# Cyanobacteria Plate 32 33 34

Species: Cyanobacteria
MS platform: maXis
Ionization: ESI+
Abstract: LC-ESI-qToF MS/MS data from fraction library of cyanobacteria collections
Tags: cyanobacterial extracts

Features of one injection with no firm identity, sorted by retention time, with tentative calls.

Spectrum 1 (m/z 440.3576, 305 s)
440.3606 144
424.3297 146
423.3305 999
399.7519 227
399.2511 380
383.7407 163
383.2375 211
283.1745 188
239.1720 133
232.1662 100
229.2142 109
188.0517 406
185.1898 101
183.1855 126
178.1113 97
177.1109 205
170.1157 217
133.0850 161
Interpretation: Best ion formula, uncertain: C22H50NO7+. This spectrum alone may not be enough to confirm it.

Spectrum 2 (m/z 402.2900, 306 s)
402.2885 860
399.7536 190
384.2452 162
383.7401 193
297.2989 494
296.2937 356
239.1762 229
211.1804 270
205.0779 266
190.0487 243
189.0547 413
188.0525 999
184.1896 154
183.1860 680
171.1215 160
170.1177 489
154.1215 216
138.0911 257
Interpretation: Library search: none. No formula scored well.

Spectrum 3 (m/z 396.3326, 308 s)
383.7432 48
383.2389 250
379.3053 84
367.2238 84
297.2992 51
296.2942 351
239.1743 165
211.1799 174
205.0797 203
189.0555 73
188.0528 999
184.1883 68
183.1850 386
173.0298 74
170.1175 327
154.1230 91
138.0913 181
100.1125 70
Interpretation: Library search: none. No formula scored well. Small ions: 154.1230 C9H16NO+, 100.1125 C6H14N+.

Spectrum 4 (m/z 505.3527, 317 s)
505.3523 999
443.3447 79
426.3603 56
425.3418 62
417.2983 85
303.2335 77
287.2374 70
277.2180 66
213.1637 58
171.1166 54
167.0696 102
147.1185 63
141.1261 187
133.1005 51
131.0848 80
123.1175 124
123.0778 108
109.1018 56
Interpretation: Ion formula C30H49O6+; adduct and structure open.

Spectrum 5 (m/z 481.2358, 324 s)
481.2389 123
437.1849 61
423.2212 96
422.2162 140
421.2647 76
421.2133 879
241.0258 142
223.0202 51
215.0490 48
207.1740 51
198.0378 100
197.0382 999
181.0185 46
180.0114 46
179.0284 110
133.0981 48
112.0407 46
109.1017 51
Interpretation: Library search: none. No formula scored well. Neutral losses: C2H4O2 to 421.2133. Small ions: 109.1017 C8H13+.

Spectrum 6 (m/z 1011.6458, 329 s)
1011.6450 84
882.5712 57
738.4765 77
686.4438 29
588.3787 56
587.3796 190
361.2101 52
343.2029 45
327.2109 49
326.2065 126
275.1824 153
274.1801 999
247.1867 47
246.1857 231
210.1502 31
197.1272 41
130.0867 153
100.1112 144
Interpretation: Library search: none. No formula scored well. Small ions: 130.0867 C6H12NO2+, 100.1112 C6H14N+.

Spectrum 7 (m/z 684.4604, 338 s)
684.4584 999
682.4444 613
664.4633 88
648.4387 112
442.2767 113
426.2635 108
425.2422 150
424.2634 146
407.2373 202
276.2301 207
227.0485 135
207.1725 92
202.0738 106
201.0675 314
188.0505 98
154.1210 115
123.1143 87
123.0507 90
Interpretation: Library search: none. No formula scored well. Neutral losses: 2 H2O to 648.4387.

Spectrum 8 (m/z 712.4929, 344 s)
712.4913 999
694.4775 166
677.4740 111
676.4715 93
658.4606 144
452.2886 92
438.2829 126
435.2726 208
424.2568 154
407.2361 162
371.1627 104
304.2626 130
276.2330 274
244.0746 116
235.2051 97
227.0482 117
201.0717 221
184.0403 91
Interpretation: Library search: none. No formula scored well. Neutral losses: 2 H2O to 676.4715, 3 H2O to 658.4606.

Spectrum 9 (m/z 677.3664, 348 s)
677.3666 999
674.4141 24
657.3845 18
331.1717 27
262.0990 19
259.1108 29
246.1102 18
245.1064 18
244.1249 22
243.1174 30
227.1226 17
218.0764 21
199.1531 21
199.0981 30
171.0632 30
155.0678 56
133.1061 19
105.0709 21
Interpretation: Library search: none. No formula scored well. Small ions: 105.0709 C8H9+.

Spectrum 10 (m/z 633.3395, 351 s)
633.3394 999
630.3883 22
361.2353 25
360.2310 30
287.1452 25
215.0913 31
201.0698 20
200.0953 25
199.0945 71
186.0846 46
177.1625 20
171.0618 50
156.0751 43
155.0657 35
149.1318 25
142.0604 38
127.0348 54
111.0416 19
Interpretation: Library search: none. No formula scored well. Small ions: 149.1318 C11H17+, 142.0604 C5H8N3O2+.

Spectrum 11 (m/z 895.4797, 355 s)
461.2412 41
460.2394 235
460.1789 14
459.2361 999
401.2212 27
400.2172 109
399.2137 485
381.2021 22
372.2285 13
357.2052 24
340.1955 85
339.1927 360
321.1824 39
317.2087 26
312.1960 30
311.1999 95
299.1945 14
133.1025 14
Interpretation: Best ion formula, uncertain: C48H72NaO14+.
Fragment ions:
339.1927 C20H28NaO3+

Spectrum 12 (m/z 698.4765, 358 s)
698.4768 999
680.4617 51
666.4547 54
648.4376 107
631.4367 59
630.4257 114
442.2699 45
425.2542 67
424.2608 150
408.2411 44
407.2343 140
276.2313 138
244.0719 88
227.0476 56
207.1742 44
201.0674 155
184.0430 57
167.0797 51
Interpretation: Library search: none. No formula scored well. Neutral losses: H2O to 680.4617.

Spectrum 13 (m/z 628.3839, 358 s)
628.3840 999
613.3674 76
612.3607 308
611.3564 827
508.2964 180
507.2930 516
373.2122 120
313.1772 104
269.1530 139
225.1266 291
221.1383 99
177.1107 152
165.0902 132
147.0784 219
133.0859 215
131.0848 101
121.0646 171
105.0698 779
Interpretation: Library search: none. Ranked ion formulas (unconfirmed): C31H54N3O10+ (93% of fragment height). Neutral losses: NH3 to 611.3564. Small ions: 131.0848 C10H11+, 105.0698 C8H9+.

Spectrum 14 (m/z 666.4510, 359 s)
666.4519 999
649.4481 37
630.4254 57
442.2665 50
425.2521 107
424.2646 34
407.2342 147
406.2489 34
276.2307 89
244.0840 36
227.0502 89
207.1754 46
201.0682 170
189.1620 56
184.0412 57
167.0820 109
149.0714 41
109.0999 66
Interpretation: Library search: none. No formula scored well.

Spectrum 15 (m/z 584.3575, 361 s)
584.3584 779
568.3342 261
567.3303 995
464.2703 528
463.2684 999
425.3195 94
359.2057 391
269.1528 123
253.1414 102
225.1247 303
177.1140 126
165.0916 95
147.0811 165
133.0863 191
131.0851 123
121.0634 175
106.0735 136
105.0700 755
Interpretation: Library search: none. Ranked ion formulas (unconfirmed): C32H51NNaO7+ (93% of fragment height); C29H50N3O9+ (94% of fragment height). Neutral losses: NH3 to 567.3303. Small ions: 133.0863 C6H13O3+, 131.0851 C10H11+, 105.0700 C8H9+. Possible markers: 133.0863 (polyethylene glycol unit).

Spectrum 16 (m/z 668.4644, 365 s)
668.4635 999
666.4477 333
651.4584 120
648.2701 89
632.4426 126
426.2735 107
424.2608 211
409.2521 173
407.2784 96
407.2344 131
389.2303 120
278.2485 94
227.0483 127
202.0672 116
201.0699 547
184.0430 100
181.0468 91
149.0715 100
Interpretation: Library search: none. No formula scored well. Neutral losses: 2 H2O to 632.4426.

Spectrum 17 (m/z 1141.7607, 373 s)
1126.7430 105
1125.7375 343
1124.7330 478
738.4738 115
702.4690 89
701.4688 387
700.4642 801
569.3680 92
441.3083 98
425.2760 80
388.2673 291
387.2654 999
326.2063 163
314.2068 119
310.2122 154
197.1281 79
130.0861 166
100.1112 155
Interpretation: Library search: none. No formula scored well. Neutral losses: NH3 to 1124.7330. Small ions: 100.1112 C6H14N+.

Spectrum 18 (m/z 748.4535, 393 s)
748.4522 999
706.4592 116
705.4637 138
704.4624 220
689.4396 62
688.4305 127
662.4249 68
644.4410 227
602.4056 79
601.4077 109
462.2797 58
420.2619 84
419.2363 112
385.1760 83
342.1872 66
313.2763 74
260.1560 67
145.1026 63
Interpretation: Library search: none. No formula scored well. Neutral losses: CO2 to 704.4624, C2H4O2 to 688.4305.

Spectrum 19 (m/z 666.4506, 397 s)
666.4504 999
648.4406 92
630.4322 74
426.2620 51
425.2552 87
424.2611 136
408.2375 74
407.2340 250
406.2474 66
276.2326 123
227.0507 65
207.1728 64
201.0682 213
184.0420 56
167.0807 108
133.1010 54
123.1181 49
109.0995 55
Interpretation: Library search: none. No formula scored well. Neutral losses: H2O to 648.4406. Small ions: 133.1010 C10H13+.

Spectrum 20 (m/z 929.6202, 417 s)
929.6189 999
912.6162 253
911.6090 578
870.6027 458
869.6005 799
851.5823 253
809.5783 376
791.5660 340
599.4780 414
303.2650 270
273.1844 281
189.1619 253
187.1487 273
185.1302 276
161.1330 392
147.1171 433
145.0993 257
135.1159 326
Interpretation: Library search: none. No formula scored well. Neutral losses: H2O to 911.6090, C2H4O2 to 869.6005. Small ions: 161.1330 C12H17+, 147.1171 C11H15+.

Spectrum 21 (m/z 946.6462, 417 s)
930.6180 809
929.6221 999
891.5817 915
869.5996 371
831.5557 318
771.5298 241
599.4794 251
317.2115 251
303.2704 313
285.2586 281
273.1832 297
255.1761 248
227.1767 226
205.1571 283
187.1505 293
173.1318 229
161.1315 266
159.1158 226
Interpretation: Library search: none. No formula scored well. Neutral losses: NH3 to 929.6221. Small ions: 173.1318 C13H17+.

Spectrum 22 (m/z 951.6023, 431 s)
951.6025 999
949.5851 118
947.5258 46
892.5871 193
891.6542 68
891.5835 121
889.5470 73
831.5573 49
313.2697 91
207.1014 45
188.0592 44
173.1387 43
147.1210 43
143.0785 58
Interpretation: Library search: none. No formula scored well. Neutral losses: C2H4O2 to 891.5835. Small ions: 173.1387 C7H17N4O+.

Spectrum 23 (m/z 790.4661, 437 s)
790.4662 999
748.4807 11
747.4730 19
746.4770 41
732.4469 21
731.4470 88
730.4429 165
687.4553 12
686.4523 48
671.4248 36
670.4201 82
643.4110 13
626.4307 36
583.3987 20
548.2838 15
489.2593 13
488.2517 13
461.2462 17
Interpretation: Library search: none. No formula scored well. Neutral losses: CO2 to 746.4770, C2H4O2 to 730.4429.

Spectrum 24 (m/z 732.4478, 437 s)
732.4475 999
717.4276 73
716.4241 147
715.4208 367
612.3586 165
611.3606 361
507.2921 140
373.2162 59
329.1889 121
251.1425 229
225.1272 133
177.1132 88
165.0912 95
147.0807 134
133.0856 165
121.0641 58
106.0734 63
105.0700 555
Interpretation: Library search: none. Ranked ion formulas (unconfirmed): C44H62NO8+ (97% of fragment height). Neutral losses: NH3 to 715.4208. Small ions: 105.0700 C8H9+.

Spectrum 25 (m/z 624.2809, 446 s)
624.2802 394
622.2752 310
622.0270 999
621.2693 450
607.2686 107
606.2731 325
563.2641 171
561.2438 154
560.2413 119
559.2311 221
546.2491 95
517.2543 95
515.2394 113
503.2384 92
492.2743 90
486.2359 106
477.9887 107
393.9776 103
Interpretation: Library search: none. No formula scored well.
